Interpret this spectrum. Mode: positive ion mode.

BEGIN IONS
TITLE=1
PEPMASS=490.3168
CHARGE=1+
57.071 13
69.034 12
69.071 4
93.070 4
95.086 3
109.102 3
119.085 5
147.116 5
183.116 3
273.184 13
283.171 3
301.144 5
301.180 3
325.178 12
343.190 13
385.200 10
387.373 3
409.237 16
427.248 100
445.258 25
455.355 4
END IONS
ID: Best ion formula, uncertain: C28H44NO6+. (p = 0.79). Elutes at 4.9 min.
Fragment ions: 57.071: C4H9+; 69.034: C4H5O+; 119.085: C9H11+; 147.116: C11H15+; 301.144: C18H21O4+; 343.190: C21H27O4+; 409.237: C26H33O4+; 427.248: C26H35O5+; 445.258: C26H37O6+

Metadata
Sample origin: Mallotus paniculatus
MS platform: Q Exactive
Extract: ethyl acetate (100%)
Method: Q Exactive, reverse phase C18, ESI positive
Material: leaves
Dataset: sdiv ecometabolomics toydataset
MassIVE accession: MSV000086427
